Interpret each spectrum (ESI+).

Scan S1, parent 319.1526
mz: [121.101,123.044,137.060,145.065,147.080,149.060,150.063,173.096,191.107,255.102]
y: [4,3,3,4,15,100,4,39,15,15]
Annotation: Best ion formula, uncertain: C18H23O5+. Confidence 0.70. tR 157 s.
Peaks:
145.065: C10H9O+
147.080: C10H11O+
149.060: C9H9O2+
173.096: C12H13O+
191.107: C12H15O2+
255.102: C16H15O3+

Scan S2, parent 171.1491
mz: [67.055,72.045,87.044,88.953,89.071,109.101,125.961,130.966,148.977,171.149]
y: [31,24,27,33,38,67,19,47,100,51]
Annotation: Best ion formula, uncertain: C9H19N2O+. This scan alone may not settle the call. Some main peaks are unassigned, so the spectrum may be mixed. tR 155 s.

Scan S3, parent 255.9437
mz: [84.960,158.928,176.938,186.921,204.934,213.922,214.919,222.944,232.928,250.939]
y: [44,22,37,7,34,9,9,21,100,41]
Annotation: Likely inorganic or metal-containing ion. Confidence 0.80. tR 142 s.

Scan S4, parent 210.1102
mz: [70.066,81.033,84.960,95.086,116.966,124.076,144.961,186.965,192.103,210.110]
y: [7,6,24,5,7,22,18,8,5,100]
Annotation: Likely inorganic or metal-containing ion. This scan alone may not settle the call. Confidence 0.78. tR 153 s.

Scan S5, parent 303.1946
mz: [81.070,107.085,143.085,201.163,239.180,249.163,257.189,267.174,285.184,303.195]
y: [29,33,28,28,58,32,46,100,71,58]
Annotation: C19H27O3+; most likely C19H26O3 as [M+H]+. No structure assigned. Confidence 0.70. tR 142 s.
Ranked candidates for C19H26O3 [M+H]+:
CC12CCC(O)CC1=CCC1C2CCC2(C)C(=O)C3OC3C12 (23%)
CC12CCC(=O)CC1CCC1C3CCC(=O)C3(C=O)CCC12 (9%)
CC12CCC3C(CCC4CC(=O)C5CC43CO5)C1CCC2=O (9%)
CC12CCC(=O)CC1CCC1C3CC4OCC3(CCC12)C4=O (7%)
CC12CCC3C(CC=C4CC(O)CCC43C)C1CC(=O)C2=O (7%)
something else (45%)
Peaks:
81.070: C6H9+
107.085: C8H11+
143.085: C11H11+
201.163: C15H21+
239.180: C18H23+
249.163: C19H21+
257.189: C18H25O+
267.174: C19H23O+
285.184: C19H25O2+
303.195: C19H27O3+ (precursor)

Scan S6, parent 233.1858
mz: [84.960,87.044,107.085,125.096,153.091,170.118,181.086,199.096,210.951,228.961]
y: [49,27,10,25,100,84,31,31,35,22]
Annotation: Best ion formula, uncertain: C11H25N2O3+. Some main peaks are unassigned, so the spectrum may be mixed. tR 154 s.

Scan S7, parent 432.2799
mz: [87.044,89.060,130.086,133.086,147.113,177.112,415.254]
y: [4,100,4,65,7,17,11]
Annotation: [M+NH4]+ of C18H38O10, probably Nonaethylene glycol, OCCOCCOCCOCCOCCOCCOCCOCCOCCO. Confidence 0.88. tR 159 s.
Ranked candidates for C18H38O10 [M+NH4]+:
Nonaethylene glycol, OCCOCCOCCOCCOCCOCCOCCOCCOCCO (88%)
something else (12%)
Peaks:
87.044: C4H7O2+
89.060: C4H9O2+ (piece *CCOCCO)
133.086: C6H13O3+ (piece *CCOCCOCCO)
177.112: C8H17O4+ (piece *CCOCCOCCOCCO)
415.254: C18H39O10+

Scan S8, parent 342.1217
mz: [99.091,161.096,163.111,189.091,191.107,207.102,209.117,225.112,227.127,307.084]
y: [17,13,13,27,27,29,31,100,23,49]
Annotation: Fragments with one fitting formula: 163.111 C11H15O+, 99.091 C5H11N2+. Formula: undetermined. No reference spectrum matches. tR 160 s.

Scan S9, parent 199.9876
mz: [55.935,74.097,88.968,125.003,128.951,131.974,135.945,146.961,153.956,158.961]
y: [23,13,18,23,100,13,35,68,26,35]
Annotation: Likely inorganic or metal-containing ion. Confidence 0.80. tR 156 s.

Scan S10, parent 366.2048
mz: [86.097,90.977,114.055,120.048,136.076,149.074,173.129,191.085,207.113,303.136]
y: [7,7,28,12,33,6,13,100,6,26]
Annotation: Best ion formula, uncertain: C15H32N3O5S+. This ion alone may not settle the call. Confidence 0.53. tR 145 s.
Peaks:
86.097: C5H12N+
114.055: C5H8NO2+
120.048: C4H10NOS+
136.076: C8H10NO+
149.074: C5H13N2OS+
173.129: C8H17N2O2+

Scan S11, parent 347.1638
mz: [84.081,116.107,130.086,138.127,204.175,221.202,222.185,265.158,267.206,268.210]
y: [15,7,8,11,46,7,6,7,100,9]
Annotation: Neutral losses: SO3 to 267.206. Fragments with one fitting formula: 138.127 C9H16N+, 130.086 C6H12NO2+, 116.107 C6H14NO+, 84.081 C5H10N+. Tentative formulas, best first: C15H27N2O5S+, score 0.19. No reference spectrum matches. tR 141 s.

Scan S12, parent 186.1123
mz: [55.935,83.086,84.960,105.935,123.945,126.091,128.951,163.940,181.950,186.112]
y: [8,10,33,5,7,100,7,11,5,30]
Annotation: C9H16NO3+; most likely C9H15NO3 as [M+H]+. No structure assigned. This scan alone may not settle the call. Confidence 0.72. tR 157 s.
Peaks:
83.086: C6H11+
126.091: C7H12NO+
186.112: C9H16NO3+ (precursor)

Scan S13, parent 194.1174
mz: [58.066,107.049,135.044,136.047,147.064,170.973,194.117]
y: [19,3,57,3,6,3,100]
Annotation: Tentatively (4-carboxyphenyl)methyl-trimethylazanium, C[N+](C)(C)Cc1ccc(C(=O)O)cc1 (C11H16NO2, [M]+). Confidence 0.57. tR 139 s.
Ranked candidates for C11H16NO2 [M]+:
(4-carboxyphenyl)methyl-trimethylazanium, C[N+](C)(C)Cc1ccc(C(=O)O)cc1 (57%)
(3-carboxyphenyl)methyl-trimethylazanium, C[N+](C)(C)Cc1cccc(C(=O)O)c1 (6%)
something else (37%)
Peaks:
58.066: C3H8N+
107.049: C7H7O+
135.044: C8H7O2+
194.117: C11H16NO2+ (precursor)

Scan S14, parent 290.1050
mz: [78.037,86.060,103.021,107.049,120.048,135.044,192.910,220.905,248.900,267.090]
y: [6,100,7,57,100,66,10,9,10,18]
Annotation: Fragments with one fitting formula: 107.049 C7H7O+, 86.060 C4H8NO+. Tentative formulas, best first: C12H20NO5S+, score 0.40. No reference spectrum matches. tR 150 s.

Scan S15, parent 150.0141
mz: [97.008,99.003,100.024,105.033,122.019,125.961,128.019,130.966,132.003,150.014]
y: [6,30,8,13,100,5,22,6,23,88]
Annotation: Neutral losses: H2O to 132.003, CO to 122.019. Formula: undetermined. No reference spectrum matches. tR 158 s.

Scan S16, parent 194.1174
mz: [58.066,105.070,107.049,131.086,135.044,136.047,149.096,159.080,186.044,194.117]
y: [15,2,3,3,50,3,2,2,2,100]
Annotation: Tentatively (4-carboxyphenyl)methyl-trimethylazanium, C[N+](C)(C)Cc1ccc(C(=O)O)cc1 (C11H16NO2, [M]+). Confidence 0.55. tR 161 s.
Ranked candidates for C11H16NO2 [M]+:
(4-carboxyphenyl)methyl-trimethylazanium, C[N+](C)(C)Cc1ccc(C(=O)O)cc1 (55%)
(3-carboxyphenyl)methyl-trimethylazanium, C[N+](C)(C)Cc1cccc(C(=O)O)c1 (6%)
something else (39%)
Peaks:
58.066: C3H8N+
107.049: C7H7O+
131.086: C10H11+
135.044: C8H7O2+
194.117: C11H16NO2+ (precursor)

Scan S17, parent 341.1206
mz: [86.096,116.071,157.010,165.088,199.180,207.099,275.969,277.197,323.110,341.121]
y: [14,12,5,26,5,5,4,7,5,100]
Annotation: Neutral losses: H2O to 323.110, C6H8O6 to 165.088. Fragments with one fitting formula: 116.071 C5H10NO2+, 86.096 C5H12N+. Possible markers: 86.096 (leucine or isoleucine immonium). Formula: undetermined. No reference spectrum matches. tR 147 s.

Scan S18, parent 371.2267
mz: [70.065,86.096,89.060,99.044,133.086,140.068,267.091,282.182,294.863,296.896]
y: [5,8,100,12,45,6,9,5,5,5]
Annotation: Best ion formula, uncertain: C16H35O9+. This ion alone may not settle the call. Confidence 0.78. tR 149 s.
Peaks:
89.060: C4H9O2+
99.044: C5H7O2+
133.086: C6H13O3+

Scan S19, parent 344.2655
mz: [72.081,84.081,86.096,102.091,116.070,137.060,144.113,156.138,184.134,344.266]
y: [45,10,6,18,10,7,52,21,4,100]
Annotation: Tentative formulas, best first: C16H34N5O3+, score 0.68. Top candidate: [M+H]+ of C16H33N5O3. Assuming C16H34N5O3+: assigned ions: 184.134 C10H18NO2+, 156.138 C9H18NO+, 144.113 C6H14N3O+, 137.060 C8H9O2+, 116.070 C5H10NO2+, 102.091 C5H12NO+, 86.096 C5H12N+, 84.081 C5H10N+, 72.081 C4H10N+. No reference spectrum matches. tR 152 s.

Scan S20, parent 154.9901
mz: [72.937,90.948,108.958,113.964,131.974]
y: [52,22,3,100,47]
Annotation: Likely inorganic or metal-containing ion. Confidence 0.80. tR 151 s.

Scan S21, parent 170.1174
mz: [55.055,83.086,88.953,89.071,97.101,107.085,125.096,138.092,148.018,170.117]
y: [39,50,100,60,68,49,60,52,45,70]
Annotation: Composition C9H16NO2+; not identified further. Confidence 0.99. tR 152 s.
Peaks:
55.055: C4H7+
83.086: C6H11+
97.101: C7H13+
107.085: C8H11+
125.096: C8H13O+
138.092: C8H12NO+
170.117: C9H16NO2+ (precursor)

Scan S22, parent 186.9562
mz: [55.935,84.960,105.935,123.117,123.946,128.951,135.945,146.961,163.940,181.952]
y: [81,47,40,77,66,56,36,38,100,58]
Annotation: Likely inorganic or metal-containing ion. Confidence 0.80. tR 148 s.

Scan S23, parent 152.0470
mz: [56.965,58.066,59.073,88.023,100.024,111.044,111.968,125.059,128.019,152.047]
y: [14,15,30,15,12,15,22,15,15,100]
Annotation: Fragments with one fitting formula: 111.044 C6H7O2+, 58.066 C3H8N+. Formula: undetermined. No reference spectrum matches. tR 144 s.

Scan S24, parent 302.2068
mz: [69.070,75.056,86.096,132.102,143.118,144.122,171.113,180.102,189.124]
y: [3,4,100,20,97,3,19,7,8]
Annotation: [M+H]+ of C14H27N3O4; a weak lead is Gly-Leu-Ile, CCC(C)C(NC(=O)C(CC(C)C)NC(=O)CN)C(=O)O or something close to it. Confidence 0.50. tR 159 s.
Ranked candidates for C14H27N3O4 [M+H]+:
Gly-Ile-Ile, CCC(C)C(NC(=O)C(NC(=O)CN)C(C)CC)C(=O)O (17%)
Gly-Leu-Ile, CCC(C)C(NC(=O)C(CC(C)C)NC(=O)CN)C(=O)O (5%)
Gly-Ile-Leu, CCC(C)C(NC(=O)CN)C(=O)NC(CC(C)C)C(=O)O (4%)
something else (74%)
Peaks:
86.096: C5H12N+
132.102: C6H14NO2+
143.118: C7H15N2O+
171.113: C8H15N2O2+
189.124: C8H17N2O3+

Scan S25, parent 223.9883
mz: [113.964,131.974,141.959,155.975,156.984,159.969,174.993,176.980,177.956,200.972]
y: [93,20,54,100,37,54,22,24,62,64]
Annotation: Likely inorganic or metal-containing ion. Confidence 0.80. tR 140 s.

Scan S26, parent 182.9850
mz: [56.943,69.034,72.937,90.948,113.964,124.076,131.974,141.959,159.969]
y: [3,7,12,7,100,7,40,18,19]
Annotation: Likely inorganic or metal-containing ion. Confidence 0.80. tR 143 s.

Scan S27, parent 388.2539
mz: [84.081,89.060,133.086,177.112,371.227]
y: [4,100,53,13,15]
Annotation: [M+NH4]+ of C16H34O9, probably Octaethylene glycol, OCCOCCOCCOCCOCCOCCOCCOCCO. Class: Organooxygen compounds. Confidence 0.90. tR 149 s.
Ranked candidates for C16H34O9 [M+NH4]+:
Octaethylene glycol, OCCOCCOCCOCCOCCOCCOCCOCCO (90%)
something else (10%)
Peaks:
89.060: C4H9O2+ (piece *CCOCCO)
133.086: C6H13O3+ (piece *CCOCCOCCO)
177.112: C8H17O4+ (piece *CCOCCOCCOCCO)
371.227: C16H35O9+

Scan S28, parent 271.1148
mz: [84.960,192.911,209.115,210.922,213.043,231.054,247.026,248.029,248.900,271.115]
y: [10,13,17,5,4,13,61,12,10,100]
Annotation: Likely inorganic or metal-containing ion. This scan alone may not settle the call. Confidence 0.78. tR 160 s.

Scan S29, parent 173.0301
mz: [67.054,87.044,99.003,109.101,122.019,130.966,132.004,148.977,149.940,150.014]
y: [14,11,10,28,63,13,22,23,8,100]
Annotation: Likely inorganic or metal-containing ion. This scan alone may not settle the call. Confidence 0.78. tR 154 s.

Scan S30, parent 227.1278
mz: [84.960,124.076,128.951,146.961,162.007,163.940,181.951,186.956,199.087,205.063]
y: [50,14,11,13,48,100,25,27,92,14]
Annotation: Composition C12H19O4+; not identified further. This scan alone may not settle the call. Some main peaks are unassigned, so the spectrum may be mixed. tR 153 s.

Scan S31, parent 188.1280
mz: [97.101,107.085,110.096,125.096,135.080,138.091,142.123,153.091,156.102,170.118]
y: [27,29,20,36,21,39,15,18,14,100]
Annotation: Tentatively 9-amino-9-oxononanoic acid, NC(=O)CCCCCCCC(=O)O (C9H17NO3, [M+H]+). Class: Fatty Acyls. Confidence 0.50. tR 153 s.
Ranked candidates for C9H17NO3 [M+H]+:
9-amino-9-oxononanoic acid, NC(=O)CCCCCCCC(=O)O (50%)
8-amino-7-oxononanoic acid, CC(N)C(=O)CCCCCC(=O)O (7%)
8-amino-2-methyl-8-oxooctanoic acid, CC(CCCCCC(N)=O)C(=O)O (5%)
something else (38%)
Peaks:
97.101: C7H13+
107.085: C8H11+
110.096: C7H12N+
125.096: C8H13O+
135.080: C9H11O+
138.091: C8H12NO+
142.123: C8H16NO+
153.091: C9H13O2+
156.102: C8H14NO2+
170.118: C9H16NO2+

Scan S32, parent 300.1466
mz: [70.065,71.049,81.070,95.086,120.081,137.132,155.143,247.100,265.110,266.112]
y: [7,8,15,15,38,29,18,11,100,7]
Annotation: Best ion formula, uncertain: C11H26NO6S+. Confidence 0.73. tR 141 s.
Peaks:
71.049: C4H7O+
81.070: C6H9+
95.086: C7H11+
137.132: C10H17+
155.143: C10H19O+
247.100: C11H19O4S+
265.110: C11H21O5S+

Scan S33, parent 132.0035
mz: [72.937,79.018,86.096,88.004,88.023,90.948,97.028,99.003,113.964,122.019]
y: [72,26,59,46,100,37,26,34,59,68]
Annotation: Formula: undetermined. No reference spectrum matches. tR 160 s.

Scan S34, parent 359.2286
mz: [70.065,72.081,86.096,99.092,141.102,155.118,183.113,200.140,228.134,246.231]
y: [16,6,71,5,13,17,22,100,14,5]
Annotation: [M+H]+ of C16H30N4O5; a weak lead is Asn-Leu-Ile, CCC(C)C(NC(=O)C(CC(C)C)NC(=O)C(N)CC(N)=O)C(=O)O or something close to it. Confidence 0.52. tR 156 s.
Peaks:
70.065: C4H8N+
72.081: C4H10N+
86.096: C5H12N+
99.092: C5H11N2+
141.102: C7H13N2O+
155.118: C8H15N2O+
183.113: C9H15N2O2+
200.140: C9H18N3O2+
228.134: C10H18N3O3+

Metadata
Organism or sample type: Mus musculus
Instrument: Q Exactive
Preparation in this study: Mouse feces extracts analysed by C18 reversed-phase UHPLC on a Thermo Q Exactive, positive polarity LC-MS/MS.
Genotype: wild type
Material: feces
Medium: low-fat diet
Dataset: SEED - Fpr1
MassIVE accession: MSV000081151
